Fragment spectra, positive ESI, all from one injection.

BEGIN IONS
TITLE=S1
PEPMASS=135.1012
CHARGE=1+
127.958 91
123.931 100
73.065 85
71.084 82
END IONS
Ion C6H15O3+, likely [M+H]+ of C6H14O3; structure open. Much of the strong signal is not assigned to this ion. tR 20.9 min. Collision energy 35.

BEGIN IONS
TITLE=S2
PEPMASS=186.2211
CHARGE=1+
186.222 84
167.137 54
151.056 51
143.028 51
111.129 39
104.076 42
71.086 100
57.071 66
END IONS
The ion is C12H28N+. tR 26.2 min. Collision energy 35.

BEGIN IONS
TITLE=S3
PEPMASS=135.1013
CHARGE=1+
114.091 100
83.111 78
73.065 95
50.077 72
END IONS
Ion C6H15O3+, likely [M+H]+ of C6H14O3; structure open. Much of the strong signal is not assigned to this ion. tR 19.7 min. Collision energy 35.

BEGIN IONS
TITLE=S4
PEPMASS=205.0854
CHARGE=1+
149.023 100 C8H5O3+ (loss of C4H8)
118.546 4
END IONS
The ion is C12H13O3+. Class: Benzene and substituted derivatives. This scan alone may not settle the call. tR 27.2 min. Collision energy 35.
Candidates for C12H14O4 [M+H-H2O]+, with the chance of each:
Monobutyl phthalate, CCCCOC(=O)c1ccccc1C(=O)O 0.25
none of these 0.75

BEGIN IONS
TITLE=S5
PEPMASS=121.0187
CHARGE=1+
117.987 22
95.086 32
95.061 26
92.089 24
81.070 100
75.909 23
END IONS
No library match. No formula scored well. tR 18.6 min. Collision energy 35.

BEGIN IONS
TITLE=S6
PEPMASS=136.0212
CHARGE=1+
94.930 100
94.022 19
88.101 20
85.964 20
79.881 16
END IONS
Ion formula probably C7H6NS+. Much of the strong signal is not assigned to this ion. tR 6.0 min. Collision energy 35.

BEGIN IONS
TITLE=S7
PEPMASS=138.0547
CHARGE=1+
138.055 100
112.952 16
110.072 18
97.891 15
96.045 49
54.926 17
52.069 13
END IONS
Ion formula probably C7H8NO2+. tR 7.5 min. Collision energy 35.

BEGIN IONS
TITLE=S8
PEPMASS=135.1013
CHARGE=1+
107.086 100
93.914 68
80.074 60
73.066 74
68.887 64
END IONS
Ion C6H15O3+, likely [M+H]+ of C6H14O3; structure open. Much of the strong signal is not assigned to this ion. tR 22.6 min. Collision energy 35.

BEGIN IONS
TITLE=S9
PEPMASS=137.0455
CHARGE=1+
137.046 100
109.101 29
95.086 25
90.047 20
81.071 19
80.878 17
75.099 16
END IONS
Ion formula probably C5H5N4O+. The call may need more than this one scan. tR 7.5 min. Collision energy 35.

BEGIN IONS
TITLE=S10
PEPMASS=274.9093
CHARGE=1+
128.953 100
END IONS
Reads as inorganic or metal-containing ion. tR 22.5 min. Collision energy 35.

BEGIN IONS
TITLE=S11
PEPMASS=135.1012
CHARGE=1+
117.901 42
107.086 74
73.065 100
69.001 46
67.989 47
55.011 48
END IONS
Ion C6H15O3+, likely [M+H]+ of C6H14O3; structure open. Much of the strong signal is not assigned to this ion. tR 17.5 min. Collision energy 35.

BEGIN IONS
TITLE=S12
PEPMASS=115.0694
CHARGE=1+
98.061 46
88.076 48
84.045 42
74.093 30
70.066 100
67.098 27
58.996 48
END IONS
Ion formula probably C4H8N3O+. What was isolated is the M+1 isotope of that ion. tR 3.7 min. Collision energy 35.

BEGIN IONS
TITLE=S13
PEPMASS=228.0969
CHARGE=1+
228.098 7 C9H14N3O4+ (precursor)
182.092 34 C8H12N3O2+ (loss of CH2O2)
156.077 51 C6H10N3O2+ (loss of C3H4O2)
110.071 100 C5H8N3+
END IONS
Likely 2-(1-carboxyethylamino)-3-(1H-imidazol-5-yl)propanoic acid, CC(NC(Cc1cnc[nH]1)C(=O)O)C(=O)O or a close isomer (C9H13N3O4, [M+H]+). Class: Carboxylic acids and derivatives. tR 3.8 min. Collision energy 35.

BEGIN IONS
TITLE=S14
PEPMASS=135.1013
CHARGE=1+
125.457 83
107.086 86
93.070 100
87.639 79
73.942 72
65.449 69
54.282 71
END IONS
Ion formula probably C6H15O3+. Much of the strong signal is not assigned to this ion. tR 21.9 min. Collision energy 35.

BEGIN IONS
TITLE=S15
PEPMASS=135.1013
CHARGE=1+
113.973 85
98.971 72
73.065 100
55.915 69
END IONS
Ion C6H15O3+, likely [M+H]+ of C6H14O3; structure open. Much of the strong signal is not assigned to this ion. tR 15.5 min. Collision energy 35.

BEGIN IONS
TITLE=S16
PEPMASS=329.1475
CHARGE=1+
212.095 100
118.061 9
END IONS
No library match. No formula scored well. tR 8.0 min. Collision energy 35.

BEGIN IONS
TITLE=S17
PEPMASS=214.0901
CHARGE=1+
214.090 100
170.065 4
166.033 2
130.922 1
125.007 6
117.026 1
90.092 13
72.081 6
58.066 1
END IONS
Ion formula probably C7H18NO4S+. What was isolated is the M+2 isotope of that ion. tR 1.6 min. Collision energy 35.

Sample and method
Source: Mus musculus
Instrument: Thermo Q Exactive Orbitrap
This injection: genotype: Akita (diabetic dam); method: HILIC, polarity switching, 13C-glucose tracing; material: placenta; chromatography: HILIC; SeQuant ZIC-HILIC (150 x 2.1mm,5um)
Title: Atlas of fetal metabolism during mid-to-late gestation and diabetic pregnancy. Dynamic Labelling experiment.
